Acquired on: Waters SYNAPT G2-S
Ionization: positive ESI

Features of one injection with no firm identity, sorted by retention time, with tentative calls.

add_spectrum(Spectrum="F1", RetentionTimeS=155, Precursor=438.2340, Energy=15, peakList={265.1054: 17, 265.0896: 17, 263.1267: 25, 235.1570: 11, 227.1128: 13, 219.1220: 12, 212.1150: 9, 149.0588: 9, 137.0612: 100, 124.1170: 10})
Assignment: Mass differences fit C8H13NO5 to 235.1570.

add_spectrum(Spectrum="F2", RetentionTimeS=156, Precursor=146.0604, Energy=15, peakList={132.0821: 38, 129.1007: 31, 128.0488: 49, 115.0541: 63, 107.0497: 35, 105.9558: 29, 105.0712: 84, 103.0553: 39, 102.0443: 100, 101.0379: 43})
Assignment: Tentative composition C9H8NO+. Much of the strong signal is not assigned to this ion.

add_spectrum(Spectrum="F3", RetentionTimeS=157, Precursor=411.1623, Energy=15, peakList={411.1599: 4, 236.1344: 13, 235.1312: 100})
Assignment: Mass differences fit C6H8O6 to 235.1312.

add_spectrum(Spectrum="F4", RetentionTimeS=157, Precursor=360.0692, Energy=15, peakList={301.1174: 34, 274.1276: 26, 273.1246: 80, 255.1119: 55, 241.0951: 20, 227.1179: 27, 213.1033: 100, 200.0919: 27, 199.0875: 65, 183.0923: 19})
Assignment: Reads as metal adduct ion.

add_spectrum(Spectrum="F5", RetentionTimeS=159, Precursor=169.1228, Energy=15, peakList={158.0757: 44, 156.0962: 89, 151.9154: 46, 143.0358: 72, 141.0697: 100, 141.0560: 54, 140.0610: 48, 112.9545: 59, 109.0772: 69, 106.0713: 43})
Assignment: Tentative composition C10H17O2+. A better scan would help confirm this. Much of the strong signal is not assigned to this ion.

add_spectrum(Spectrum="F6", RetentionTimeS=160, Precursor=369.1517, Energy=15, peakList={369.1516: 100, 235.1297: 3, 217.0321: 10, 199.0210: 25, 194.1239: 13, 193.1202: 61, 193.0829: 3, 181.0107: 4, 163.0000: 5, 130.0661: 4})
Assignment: Likely formula C16H26O8 ([M+Na]+, ion C16H26NaO8+).
Assigned peaks: 369.1516 = precursor | 235.1297 = C12H20NaO3+ | 217.0321 = C6H10NaO7+ | 199.0210 = C6H8NaO6+ | 193.1202 = C10H18NaO2+ | 193.0829 = C9H14NaO3+ | 181.0107 = C6H6NaO5+ | 163.0000 = C6H4NaO4+

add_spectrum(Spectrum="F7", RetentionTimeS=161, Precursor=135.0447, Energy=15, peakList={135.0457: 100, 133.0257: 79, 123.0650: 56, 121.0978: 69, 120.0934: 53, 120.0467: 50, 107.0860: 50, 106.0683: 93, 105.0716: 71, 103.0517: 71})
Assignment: Tentative composition C8H7O2+. A better scan would help confirm this. Much of the strong signal is not assigned to this ion.

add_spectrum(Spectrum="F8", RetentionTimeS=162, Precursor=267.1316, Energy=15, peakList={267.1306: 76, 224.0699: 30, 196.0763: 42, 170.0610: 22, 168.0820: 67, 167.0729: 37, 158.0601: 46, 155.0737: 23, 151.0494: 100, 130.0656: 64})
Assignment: Tentative composition C11H20N2NaO4+. A better scan would help confirm this. Much of the strong signal is not assigned to this ion.

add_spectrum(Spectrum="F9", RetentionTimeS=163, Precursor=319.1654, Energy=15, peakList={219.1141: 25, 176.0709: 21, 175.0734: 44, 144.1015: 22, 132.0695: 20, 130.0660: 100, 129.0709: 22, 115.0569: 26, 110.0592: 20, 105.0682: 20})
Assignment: Likely formula C17H22N2O4 ([M+H]+, ion C17H23N2O4+). A better scan would help confirm this.
Assigned peaks: 219.1141 = C12H15N2O2+ | 176.0709 = C10H10NO2+ | 144.1015 = C7H14NO2+ | 130.0660 = C9H8N+ | 129.0709 = C10H9+ | 110.0592 = C6H8NO+

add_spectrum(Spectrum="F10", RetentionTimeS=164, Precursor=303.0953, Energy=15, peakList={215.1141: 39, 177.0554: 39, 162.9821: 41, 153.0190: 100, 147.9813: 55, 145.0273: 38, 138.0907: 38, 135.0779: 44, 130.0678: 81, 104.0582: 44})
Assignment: No confident match or formula.

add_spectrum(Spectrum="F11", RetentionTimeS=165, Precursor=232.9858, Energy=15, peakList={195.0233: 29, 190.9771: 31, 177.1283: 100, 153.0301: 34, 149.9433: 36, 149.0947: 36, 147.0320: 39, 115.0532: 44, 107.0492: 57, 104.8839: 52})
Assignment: Mass differences fit SO3 to 153.0301.

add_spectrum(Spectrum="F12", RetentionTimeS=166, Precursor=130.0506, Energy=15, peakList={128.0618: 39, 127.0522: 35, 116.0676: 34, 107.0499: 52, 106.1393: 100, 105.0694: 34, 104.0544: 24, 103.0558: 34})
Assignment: Tentative composition C5H8NO3+. A better scan would help confirm this. Much of the strong signal is not assigned to this ion.

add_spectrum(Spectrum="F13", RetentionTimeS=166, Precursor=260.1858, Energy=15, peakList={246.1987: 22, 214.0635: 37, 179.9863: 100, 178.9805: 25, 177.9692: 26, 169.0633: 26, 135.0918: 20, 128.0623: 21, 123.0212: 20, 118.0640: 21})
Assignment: Unknown.

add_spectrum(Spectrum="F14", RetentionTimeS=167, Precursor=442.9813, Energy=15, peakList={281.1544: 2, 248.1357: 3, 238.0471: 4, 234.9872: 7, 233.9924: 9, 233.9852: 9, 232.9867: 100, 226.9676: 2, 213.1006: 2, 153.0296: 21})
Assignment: Reads as inorganic or metal-containing ion.

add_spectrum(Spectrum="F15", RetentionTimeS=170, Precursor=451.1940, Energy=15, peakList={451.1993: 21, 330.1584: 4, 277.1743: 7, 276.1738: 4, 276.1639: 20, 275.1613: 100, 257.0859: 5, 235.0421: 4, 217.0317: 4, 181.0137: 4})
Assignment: Tentative composition C21H32NaO9+.
Assigned peaks: 451.1993 = precursor | 275.1613 = C15H24NaO3+ | 257.0859 = C8H17O9+ | 217.0317 = C6H10NaO7+
